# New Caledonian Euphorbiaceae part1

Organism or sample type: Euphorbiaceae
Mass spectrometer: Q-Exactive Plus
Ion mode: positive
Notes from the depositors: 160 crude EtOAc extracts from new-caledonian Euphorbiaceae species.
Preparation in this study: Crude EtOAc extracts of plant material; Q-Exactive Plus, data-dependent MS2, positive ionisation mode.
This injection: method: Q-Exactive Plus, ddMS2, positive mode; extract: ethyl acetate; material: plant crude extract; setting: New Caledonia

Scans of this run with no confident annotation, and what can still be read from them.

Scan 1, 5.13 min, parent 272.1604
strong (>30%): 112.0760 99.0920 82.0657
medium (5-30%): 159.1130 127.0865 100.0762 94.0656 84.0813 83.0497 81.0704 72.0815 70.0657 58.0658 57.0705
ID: Low-mass fragments fit 159.1130 C7H15N2O2+, 112.0760 C6H10NO+, 100.0762 C5H10NO+, 99.0920 C5H11N2+, 94.0656 C6H8N+, 84.0813 C5H10N+, 83.0497 C5H7O+, 82.0657 C5H8N+, 81.0704 C6H9+, 72.0815 C4H10N+, 70.0657 C4H8N+, 58.0658 C3H8N+, 57.0705 C4H9+. Often a marker: 84.0813 (lysine or pipecolate immonium), 70.0657 (proline immonium); isomers are possible.

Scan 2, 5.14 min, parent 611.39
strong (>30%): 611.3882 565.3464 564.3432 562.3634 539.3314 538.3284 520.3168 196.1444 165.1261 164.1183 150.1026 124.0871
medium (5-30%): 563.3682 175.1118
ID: Low-mass fragments fit 164.1183 C9H14N3+, 150.1026 C8H12N3+, 124.0871 C6H10N3+.

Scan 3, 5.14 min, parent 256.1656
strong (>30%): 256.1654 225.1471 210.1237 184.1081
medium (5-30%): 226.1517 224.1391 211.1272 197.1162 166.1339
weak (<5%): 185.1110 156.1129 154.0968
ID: Low-mass fragments fit 166.1339 C9H16N3+.

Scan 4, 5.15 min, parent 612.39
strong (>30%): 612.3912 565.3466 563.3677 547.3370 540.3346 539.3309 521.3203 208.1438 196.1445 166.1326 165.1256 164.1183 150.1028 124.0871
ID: Low-mass fragments fit 164.1183 C9H14N3+, 150.1028 C8H12N3+, 124.0871 C6H10N3+.

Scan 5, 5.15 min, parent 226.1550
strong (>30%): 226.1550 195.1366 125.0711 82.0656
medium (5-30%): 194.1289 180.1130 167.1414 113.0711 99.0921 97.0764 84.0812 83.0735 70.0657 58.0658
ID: Low-mass fragments fit 125.0711 C6H9N2O+, 113.0711 C5H9N2O+, 99.0921 C5H11N2+, 97.0764 C5H9N2+, 84.0812 C5H10N+, 82.0656 C5H8N+, 70.0657 C4H8N+, 58.0658 C3H8N+. Often a marker: 84.0812 (lysine or pipecolate immonium), 70.0657 (proline immonium); isomers are possible.

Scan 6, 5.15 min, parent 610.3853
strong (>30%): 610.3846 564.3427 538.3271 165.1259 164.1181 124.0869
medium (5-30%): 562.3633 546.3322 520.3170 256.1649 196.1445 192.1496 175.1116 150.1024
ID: Best ion formula, uncertain: C37H53O7+. The selected precursor is its M+1 isotope peak.

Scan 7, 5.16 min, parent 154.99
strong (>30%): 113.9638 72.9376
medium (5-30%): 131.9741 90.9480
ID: Reads as inorganic or metal-containing ion.

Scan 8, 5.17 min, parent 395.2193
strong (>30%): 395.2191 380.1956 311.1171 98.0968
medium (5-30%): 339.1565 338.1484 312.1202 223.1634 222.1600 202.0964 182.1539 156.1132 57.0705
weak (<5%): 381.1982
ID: Low-mass fragments fit 156.1132 C7H14N3O+, 98.0968 C6H12N+, 57.0705 C4H9+.

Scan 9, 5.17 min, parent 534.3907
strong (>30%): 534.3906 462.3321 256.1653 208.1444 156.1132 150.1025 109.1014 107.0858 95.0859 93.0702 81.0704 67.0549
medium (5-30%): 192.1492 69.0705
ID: Low-mass fragments fit 156.1132 C7H14N3O+, 150.1025 C8H12N3+, 109.1014 C8H13+, 107.0858 C8H11+, 95.0859 C7H11+, 93.0702 C7H9+, 81.0704 C6H9+, 69.0705 C5H9+, 67.0549 C5H7+.

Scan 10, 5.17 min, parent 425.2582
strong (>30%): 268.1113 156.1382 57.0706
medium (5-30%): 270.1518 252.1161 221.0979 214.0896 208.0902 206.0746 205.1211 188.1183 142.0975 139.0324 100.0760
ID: Low-mass fragments fit 142.0975 C6H12N3O+, 100.0760 C5H10NO+, 57.0706 C4H9+.

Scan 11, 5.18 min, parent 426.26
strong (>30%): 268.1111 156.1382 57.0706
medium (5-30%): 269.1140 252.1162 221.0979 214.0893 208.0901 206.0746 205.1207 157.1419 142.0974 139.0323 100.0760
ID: Low-mass fragments fit 142.0974 C6H12N3O+, 100.0760 C5H10NO+, 57.0706 C4H9+.

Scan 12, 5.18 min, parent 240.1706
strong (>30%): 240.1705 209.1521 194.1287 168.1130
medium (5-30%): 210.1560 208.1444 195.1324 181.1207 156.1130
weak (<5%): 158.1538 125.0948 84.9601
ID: Low-mass fragments fit 168.1130 C8H14N3O+, 156.1130 C7H14N3O+.

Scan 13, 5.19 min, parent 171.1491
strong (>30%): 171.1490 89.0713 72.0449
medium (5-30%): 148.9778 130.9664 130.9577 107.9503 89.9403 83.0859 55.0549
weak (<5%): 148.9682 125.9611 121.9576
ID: Low-mass fragments fit 89.0713 C3H9N2O+, 83.0859 C6H11+, 72.0449 C3H6NO+, 55.0549 C4H7+.

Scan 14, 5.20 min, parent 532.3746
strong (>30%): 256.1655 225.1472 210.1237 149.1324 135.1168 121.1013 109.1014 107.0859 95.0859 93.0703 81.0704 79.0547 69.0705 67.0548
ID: Low-mass fragments fit 149.1324 C11H17+, 135.1168 C10H15+, 121.1013 C9H13+, 109.1014 C8H13+, 107.0859 C8H11+, 95.0859 C7H11+, 93.0703 C7H9+, 81.0704 C6H9+, 79.0547 C6H7+, 69.0705 C5H9+, 67.0548 C5H7+.

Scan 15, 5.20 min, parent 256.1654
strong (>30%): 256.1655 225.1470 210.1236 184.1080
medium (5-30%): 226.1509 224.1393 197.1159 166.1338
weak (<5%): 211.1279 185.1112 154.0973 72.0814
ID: Low-mass fragments fit 166.1338 C9H16N3+.
